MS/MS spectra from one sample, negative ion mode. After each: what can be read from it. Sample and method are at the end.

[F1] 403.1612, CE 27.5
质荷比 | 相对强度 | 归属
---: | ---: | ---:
59.0138 | 397 | C2H3O2-
71.0139 | 240 | C3H3O2-
73.0295 | 897 | C3H5O2-
89.0246 | 193 | C3H5O3-
121.0660 | 382 | C8H9O-
135.0454 | 420 | C8H7O2-
149.0608 | 173 | C9H9O2-
161.0973 | 196 | C11H13O-
197.1184 | 637 | C11H17O3-
223.0974 | 214 | C12H15O4- (C6H12O6 lost)
240.0430 | 182 | 
241.0508 | 999 | 
241.1081 | 865 | C12H17O5- (C6H10O5 lost)
359.1732 | 142 | 
-> Likely formula C18H28O10 ([M-H]-, ion C18H27O10-).
Possible structures for C18H28O10 [M-H]- (probability): CC(=CC=CCC(C)C(O)CC(=O)O)C(=O)OC1OC(CO)C(O)C(O)C1O 0.20; other 0.80

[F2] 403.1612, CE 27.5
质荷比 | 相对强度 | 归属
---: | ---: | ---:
59.0138 | 999 | C2H3O2-
71.0138 | 65 | C3H3O2-
161.0460 | 53 | C6H9O5-
166.0634 | 120 | C9H10O3-•
181.0874 | 199 | C10H13O3-
224.0335 | 32 | 
-> [M+CH3COO]- of C16H24O8; a weak lead is Dihydroconiferin, COc1cc(CCCO)ccc1OC1OC(CO)C(O)C(O)C1O or something close to it.
Possible structures for C16H24O8 [M+CH3COO]- (probability): Dihydroconiferin, COc1cc(CCCO)ccc1OC1OC(CO)C(O)C(O)C1O 0.36; COc1ccc(C(O)C(C)OC2OC(CO)C(O)C(O)C2O)cc1 0.03; other 0.61

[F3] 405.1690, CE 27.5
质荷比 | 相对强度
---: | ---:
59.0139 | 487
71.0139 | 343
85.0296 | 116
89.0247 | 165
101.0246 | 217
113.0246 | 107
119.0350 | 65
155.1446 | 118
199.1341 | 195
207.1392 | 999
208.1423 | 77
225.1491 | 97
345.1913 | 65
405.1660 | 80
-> By mass alone: 155.1446 C10H19O-, 119.0350 C4H7O4-, 113.0246 C5H5O3-, 101.0246 C4H5O3-, 89.0247 C3H5O3-, 85.0296 C4H5O2-, 71.0139 C3H3O2-, 59.0139 C2H3O2-. No confident formula. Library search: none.

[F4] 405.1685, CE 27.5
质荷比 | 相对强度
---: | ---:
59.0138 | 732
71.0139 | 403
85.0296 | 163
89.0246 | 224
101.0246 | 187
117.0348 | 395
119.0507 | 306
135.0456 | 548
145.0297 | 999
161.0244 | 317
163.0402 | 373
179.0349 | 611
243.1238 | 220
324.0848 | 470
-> Ranked ion formulas (unconfirmed): C18H30O8P- (score 0.74, explains 87%). The first would be C18H31O8P as [M-H]-. Under C18H30O8P-: fragments: 243.1238 C12H19O5-, 179.0349 C9H7O4-, 163.0402 C9H7O3-, 161.0244 C9H5O3-, 145.0297 C9H5O2-, 135.0456 C8H7O2-, 119.0507 C8H7O-, 117.0348 C8H5O-, 101.0246 C4H5O3-, 89.0246 C3H5O3-, 85.0296 C4H5O2-, 71.0139 C3H3O2-, 59.0138 C2H3O2-. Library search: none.

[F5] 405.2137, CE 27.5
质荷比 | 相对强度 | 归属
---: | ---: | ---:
59.0139 | 999 | C2H3O2-
61.9883 | 34 | 
71.0139 | 74 | C3H3O2-
73.0295 | 39 | 
89.0245 | 97 | C3H5O3-
101.0245 | 36 | 
113.0244 | 45 | C5H5O3-
119.0351 | 45 | C4H7O4-
127.0516 | 31 | 
130.0876 | 167 | 
164.0717 | 48 | 
179.0556 | 32 | 
243.1236 | 101 | C12H19O5- (C7H14O4 lost)
405.2138 | 254 | C19H33O9- (precursor)
-> Likely formula C19H34O9 ([M-H]-, ion C19H33O9-).

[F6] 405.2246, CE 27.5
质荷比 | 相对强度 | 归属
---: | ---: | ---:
57.0345 | 61 | C3H5O-
59.0139 | 92 | C2H3O2-
82.0663 | 45 | C5H8N-
99.0454 | 46 | C5H7O2-
114.0928 | 59 | C6H12NO-
130.0876 | 999 | C6H12NO2-
184.1708 | 196 | C11H22NO-
199.1817 | 47 | C11H23N2O-
228.1606 | 106 | C12H22NO3- (C6H11NO5 lost)
243.1714 | 222 | C12H23N2O3- (C6H10O5 lost)
285.1822 | 993 | C14H25N2O4- (C4H8O4 lost)
286.1857 | 84 | 
315.1926 | 188 | C15H27N2O5- (C3H6O3 lost)
405.2238 | 269 | C18H33N2O8- (precursor)
-> Likely formula C18H34N2O8 ([M-H]-, ion C18H33N2O8-).

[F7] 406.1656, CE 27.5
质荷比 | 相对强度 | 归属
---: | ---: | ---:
58.0298 | 155 | C2H4NO-
74.0248 | 245 | C2H4NO2-
86.0250 | 106 | C3H4NO2-
99.0565 | 271 | C4H7N2O-
128.0355 | 745 | C5H6NO3-
133.0694 | 179 | C6H13OS-
135.0565 | 113 | C7H7N2O-
143.0463 | 999 | C5H7N2O3-
146.0458 | 107 | C5H8NO4-
179.0462 | 262 | C8H7N2O3-
210.0884 | 230 | C9H12N3O3- (C7H16O4S lost)
254.0783 | 499 | C10H12N3O5- (C6H16O2S lost)
272.0888 | 544 | C10H14N3O6- (C6H14OS lost)
406.1649 | 664 | C16H28N3O7S- (precursor)
-> [M-H]- of C16H29N3O7S; a weak lead is CCCCCC(O)SCC(NC(=O)CCC(N)C(=O)O)C(=O)NCC(=O)O or something close to it. Class: Carboxylic acids and derivatives.

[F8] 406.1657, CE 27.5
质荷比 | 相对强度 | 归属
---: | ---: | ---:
58.0298 | 154 | C2H4NO-
74.0247 | 344 | C2H4NO2-
86.0248 | 105 | C3H4NO2-
99.0564 | 289 | C4H7N2O-
128.0356 | 830 | C5H6NO3-
133.0696 | 221 | C6H13OS-
143.0463 | 999 | C5H7N2O3-
146.0460 | 109 | C5H8NO4-
179.0463 | 282 | C8H7N2O3-
210.0885 | 279 | C9H12N3O3- (C7H16O4S lost)
254.0782 | 487 | C10H12N3O5- (C6H16O2S lost)
272.0890 | 630 | C10H14N3O6- (C6H14OS lost)
388.1536 | 103 | 
406.1650 | 668 | C16H28N3O7S- (precursor)
-> [M-H]- of C16H29N3O7S; a weak lead is CCCCCC(O)SCC(NC(=O)CCC(N)C(=O)O)C(=O)NCC(=O)O or something close to it. Class: Carboxylic acids and derivatives.

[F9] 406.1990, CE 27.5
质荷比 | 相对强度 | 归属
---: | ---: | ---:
59.0139 | 90 | C2H3O2-
84.0455 | 88 | C4H6NO-
102.0562 | 352 | C4H8NO2-
128.0356 | 999 | C5H6NO3-
129.1035 | 385 | C6H13N2O-
130.0875 | 104 | C6H12NO2-
139.0879 | 118 | C7H11N2O-
145.0297 | 260 | C9H5O2-
146.0460 | 222 | C5H8NO4-
257.0934 | 126 | C14H13N2O3- (C6H15NO3 lost)
259.1452 | 143 | C15H19N2O2- (C5H9NO4 lost)
277.1560 | 327 | C15H21N2O3- (C5H7NO3 lost)
362.2088 | 96 | C19H28N3O4- (CO2 lost)
406.1989 | 553 | C20H28N3O6- (precursor)
-> [M-H]- of C20H29N3O6; a weak lead is Ile-Phe-Glu, CCC(C)C(N)C(=O)NC(Cc1ccccc1)C(=O)NC(CCC(=O)O)C(=O)O or something close to it. Class: Polypeptides.

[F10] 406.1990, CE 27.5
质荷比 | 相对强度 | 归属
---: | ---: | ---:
59.0139 | 90 | C2H3O2-
84.0455 | 88 | C4H6NO-
102.0562 | 352 | C4H8NO2-
128.0356 | 999 | C5H6NO3-
129.1035 | 385 | C6H13N2O-
130.0875 | 104 | C6H12NO2-
139.0879 | 118 | C7H11N2O-
145.0297 | 260 | C9H5O2-
146.0460 | 222 | C5H8NO4-
257.0934 | 126 | C14H13N2O3- (C6H15NO3 lost)
259.1452 | 143 | C15H19N2O2- (C5H9NO4 lost)
277.1560 | 327 | C15H21N2O3- (C5H7NO3 lost)
362.2088 | 96 | C19H28N3O4- (CO2 lost)
406.1989 | 553 | C20H28N3O6- (precursor)
-> [M-H]- of C20H29N3O6; a weak lead is Ile-Phe-Glu, CCC(C)C(N)C(=O)NC(Cc1ccccc1)C(=O)NC(CCC(=O)O)C(=O)O or something close to it. Class: Polypeptides.

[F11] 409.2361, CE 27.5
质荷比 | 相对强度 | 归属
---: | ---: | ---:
78.9591 | 744 | O3P-
96.9697 | 51 | H2O4P-
152.9960 | 999 | C3H6O5P-
409.2360 | 109 | C19H38O7P- (precursor)
-> Probably LPA 16:0, C19H39O7P, as [M-H]-.

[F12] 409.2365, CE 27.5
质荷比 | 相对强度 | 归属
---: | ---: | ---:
78.9591 | 642 | O3P-
96.9698 | 51 | H2O4P-
152.9960 | 999 | C3H6O5P-
409.2365 | 115 | C19H38O7P- (precursor)
-> Probably LPA 16:0, C19H39O7P, as [M-H]-.

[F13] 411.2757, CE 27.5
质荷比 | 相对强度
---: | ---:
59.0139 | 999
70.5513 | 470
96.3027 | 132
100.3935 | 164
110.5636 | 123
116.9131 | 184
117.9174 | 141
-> Likely formula C23H40O6 ([M-H]-, ion C23H39O6-). Some main peaks are unassigned, so the spectrum may be mixed.

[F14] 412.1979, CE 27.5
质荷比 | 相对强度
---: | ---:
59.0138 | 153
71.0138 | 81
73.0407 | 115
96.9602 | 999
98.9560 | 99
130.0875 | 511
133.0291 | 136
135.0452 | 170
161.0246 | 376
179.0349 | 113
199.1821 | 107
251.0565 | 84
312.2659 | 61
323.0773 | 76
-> By mass alone: 130.0875 C6H12NO2-, 73.0407 C2H5N2O-, 71.0138 C3H3O2-, 59.0138 C2H3O2-. No confident formula. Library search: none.

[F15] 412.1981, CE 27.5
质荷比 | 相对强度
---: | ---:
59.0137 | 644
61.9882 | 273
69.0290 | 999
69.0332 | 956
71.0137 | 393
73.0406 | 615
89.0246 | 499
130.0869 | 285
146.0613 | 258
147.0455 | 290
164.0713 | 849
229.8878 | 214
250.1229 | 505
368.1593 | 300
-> By mass alone: 89.0246 C3H5O3-, 73.0406 C2H5N2O-, 71.0137 C3H3O2-, 59.0137 C2H3O2-. No confident formula. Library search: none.

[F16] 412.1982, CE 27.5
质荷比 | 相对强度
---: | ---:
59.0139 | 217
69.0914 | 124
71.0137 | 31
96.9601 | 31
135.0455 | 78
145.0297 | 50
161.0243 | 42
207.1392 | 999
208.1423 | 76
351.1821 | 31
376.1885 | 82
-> Ranked ion formulas (unconfirmed): C20H30NO8- (score 0.82, explains 69%). Under C20H30NO8-: main product ions: 207.1392 C13H19O2-, 161.0243 C9H5O3-, 145.0297 C9H5O2-, 135.0455 C8H7O2-, 59.0139 C2H3O2-. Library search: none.

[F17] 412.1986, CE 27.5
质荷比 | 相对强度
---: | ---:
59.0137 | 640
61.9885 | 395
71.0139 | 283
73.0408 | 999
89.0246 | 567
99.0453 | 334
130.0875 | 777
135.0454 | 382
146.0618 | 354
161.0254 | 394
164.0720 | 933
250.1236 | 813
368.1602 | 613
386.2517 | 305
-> By mass alone: 130.0875 C6H12NO2-, 99.0453 C5H7O2-, 89.0246 C3H5O3-, 73.0408 C2H5N2O-, 71.0139 C3H3O2-, 59.0137 C2H3O2-. No confident formula. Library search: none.

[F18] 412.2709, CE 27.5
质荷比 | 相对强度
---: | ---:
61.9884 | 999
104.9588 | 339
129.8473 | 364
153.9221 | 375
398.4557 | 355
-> Best ion formula, uncertain: C22H38NO6-. Some main peaks are unassigned, so the spectrum may be mixed.

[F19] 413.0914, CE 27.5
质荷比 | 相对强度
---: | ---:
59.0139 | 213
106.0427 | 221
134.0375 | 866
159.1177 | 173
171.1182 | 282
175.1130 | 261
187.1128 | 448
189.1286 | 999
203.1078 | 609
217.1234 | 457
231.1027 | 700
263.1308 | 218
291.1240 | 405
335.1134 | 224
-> By mass alone: 171.1182 C13H15-, 59.0139 C2H3O2-. Ranked ion formulas (unconfirmed): C18H21O9S- (score 0.42, explains 85%). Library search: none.

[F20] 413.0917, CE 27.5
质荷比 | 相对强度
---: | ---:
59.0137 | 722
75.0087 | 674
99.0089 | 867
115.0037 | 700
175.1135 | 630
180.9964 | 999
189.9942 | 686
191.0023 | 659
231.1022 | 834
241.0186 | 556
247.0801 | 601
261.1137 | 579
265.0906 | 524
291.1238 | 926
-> By mass alone: 115.0037 C4H3O4-, 99.0089 C4H3O3-, 75.0087 C2H3O3-, 59.0137 C2H3O2-. Ranked ion formulas (unconfirmed): C18H21O9S- (score 0.34, explains 90%). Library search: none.

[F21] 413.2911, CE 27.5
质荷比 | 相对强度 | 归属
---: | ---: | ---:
59.0138 | 999 | C2H3O2-
70.0961 | 81 | 
87.0303 | 74 | 
232.8372 | 86 | 
300.3620 | 93 | 
356.7446 | 79 | 
-> Likely formula C23H42O6 ([M-H]-, ion C23H41O6-).

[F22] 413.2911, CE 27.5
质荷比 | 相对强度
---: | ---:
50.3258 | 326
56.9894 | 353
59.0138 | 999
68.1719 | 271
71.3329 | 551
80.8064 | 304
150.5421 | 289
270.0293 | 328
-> Likely formula C23H42O6 ([M-H]-, ion C23H41O6-). Some main peaks are unassigned, so the spectrum may be mixed.

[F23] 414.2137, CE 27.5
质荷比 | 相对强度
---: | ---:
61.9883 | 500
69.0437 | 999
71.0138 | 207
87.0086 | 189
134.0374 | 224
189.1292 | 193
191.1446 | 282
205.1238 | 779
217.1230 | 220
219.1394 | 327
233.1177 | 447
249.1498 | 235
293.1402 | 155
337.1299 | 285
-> By mass alone: 87.0086 C3H3O3-, 71.0138 C3H3O2-. No confident formula. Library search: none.

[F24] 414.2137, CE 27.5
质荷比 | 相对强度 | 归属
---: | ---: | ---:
57.0345 | 762 | C3H5O-
59.0138 | 999 | C2H3O2-
69.0712 | 604 | C5H9-
69.0754 | 747 | 
71.0137 | 443 | C3H3O2-
74.0245 | 173 | C2H4NO2-
99.0452 | 349 | C5H7O2-
101.0244 | 180 | C4H5O3-
113.0238 | 175 | C5H5O3-
130.0874 | 187 | C6H12NO2-
135.0453 | 208 | C8H7O2-
161.0241 | 184 | C9H5O3-
181.0826 | 139 | 
229.8665 | 143 | 
-> Best ion formula, uncertain: C20H32NO8-.

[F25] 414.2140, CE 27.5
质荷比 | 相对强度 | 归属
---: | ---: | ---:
57.0347 | 741 | C3H5O-
59.0138 | 999 | C2H3O2-
71.0138 | 365 | C3H3O2-
83.0505 | 379 | C5H7O-
85.0292 | 480 | C4H5O2-
89.0247 | 410 | C3H5O3-
99.0457 | 398 | C5H7O2-
101.0245 | 505 | C4H5O3-
113.0241 | 425 | C5H5O3-
130.0878 | 903 | C6H12NO2-
203.0821 | 366 | 
218.7747 | 297 | 
225.9911 | 316 | 
269.1521 | 342 | 
-> Best ion formula, uncertain: C20H32NO8-.

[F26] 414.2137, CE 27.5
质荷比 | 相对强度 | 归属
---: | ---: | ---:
53.9828 | 460 | 
57.0554 | 461 | 
59.0137 | 975 | C2H3O2-
61.9883 | 476 | 
71.0138 | 916 | C3H3O2-
89.0245 | 999 | C3H5O3-
90.0905 | 548 | 
138.9913 | 613 | 
191.1590 | 491 | 
252.7601 | 478 | 
259.7732 | 506 | 
-> Best ion formula, uncertain: C20H32NO8-.

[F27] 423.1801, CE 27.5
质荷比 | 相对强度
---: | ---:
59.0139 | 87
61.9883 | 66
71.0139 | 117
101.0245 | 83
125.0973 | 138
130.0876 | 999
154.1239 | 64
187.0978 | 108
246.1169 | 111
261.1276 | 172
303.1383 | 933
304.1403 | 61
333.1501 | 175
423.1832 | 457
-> Neutral losses: C6H10O5 to 261.1276. By mass alone: 154.1239 C9H16NO-, 130.0876 C6H12NO2-, 125.0973 C8H13O-, 101.0245 C4H5O3-, 71.0139 C3H3O2-, 59.0139 C2H3O2-. Ranked ion formulas (unconfirmed): C17H31N2O8S- (score 0.20, explains 97%). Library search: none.

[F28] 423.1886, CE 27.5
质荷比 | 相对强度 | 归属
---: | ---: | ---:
59.0139 | 782 | C2H3O2-
71.0139 | 731 | C3H3O2-
73.0295 | 137 | C3H5O2-
83.0139 | 130 | C4H3O2-
85.0296 | 396 | C4H5O2-
89.0245 | 536 | C3H5O3-
101.0246 | 688 | C4H5O3-
113.0247 | 999 | C5H5O3-
119.0352 | 192 | C4H7O4-
130.0877 | 167 | 
161.0457 | 311 | C6H9O5-
179.0567 | 153 | C6H11O6-
303.1383 | 632 | 
423.1839 | 379 | C18H31O11- (precursor)
-> Likely formula C18H32O11 ([M-H]-, ion C18H31O11-).

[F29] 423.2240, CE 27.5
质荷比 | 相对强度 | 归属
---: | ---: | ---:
55.0188 | 63 | C3H3O-
59.0138 | 337 | C2H3O2-
71.0138 | 721 | C3H3O2-
73.0295 | 371 | C3H5O2-
83.0139 | 160 | C4H3O2-
85.0295 | 353 | C4H5O2-
89.0245 | 117 | C3H5O3-
99.0089 | 133 | C4H3O3-
101.0245 | 722 | C4H5O3-
113.0246 | 274 | C5H5O3-
161.0456 | 304 | C6H9O5-
291.1815 | 999 | C14H27O6- (C5H8O4 lost)
292.1856 | 59 | 
423.2237 | 861 | C19H35O10- (precursor)
-> [M-H]- of C19H36O10; a weak lead is CCCCCCCCOC1OC(COC2OCC(O)C(O)C2O)C(O)C(O)C1O or something close to it. Class: Fatty Acyls.
